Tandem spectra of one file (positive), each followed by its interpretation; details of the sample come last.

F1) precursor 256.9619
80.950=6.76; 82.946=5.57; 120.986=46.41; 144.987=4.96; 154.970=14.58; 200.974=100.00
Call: Reads as inorganic or metal-containing ion. (p = 0.80). Eluted at 0.3 min.

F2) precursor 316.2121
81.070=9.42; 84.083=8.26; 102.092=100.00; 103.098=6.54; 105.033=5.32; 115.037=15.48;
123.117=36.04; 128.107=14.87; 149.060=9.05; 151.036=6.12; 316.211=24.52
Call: C16H30NO5+; most likely C16H29NO5 as [M+H]+. No structure assigned. This scan alone may not settle the call. (p = 0.83). Eluted at 2.6 min.
Possible structures for C16H29NO5 [M+H]+ (probability): COC(=O)CCC(=O)OCCN1C(C)(C)CC(O)CC1(C)C, p=17%; COC(=O)CCC(=O)OC1CC(C)(C)N(CCO)C(C)(C)C1 (in silico), p=4%; none of these, p=79%
Fragment ions: 316.211 precursor; 149.060 C9H9O2+; 128.107 C7H14NO+; 123.117 C9H15+; 105.033 C7H5O+; 102.092 C5H12NO+; 81.070 C6H9+

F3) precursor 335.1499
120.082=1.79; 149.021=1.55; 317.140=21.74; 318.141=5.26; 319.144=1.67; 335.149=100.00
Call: Tentative composition C19H19N4O2+. (p = 0.67). Eluted at 3.3 min.
Fragment ions: 335.149 precursor; 317.140 C19H17N4O+; 120.082 C8H10N+

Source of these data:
Source given for the study: food metagenome
Acquired on: maXis
Extract: ethanol
Method: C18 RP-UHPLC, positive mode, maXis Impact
Project: GFOP - Food - Plate8 normalLQ
Repository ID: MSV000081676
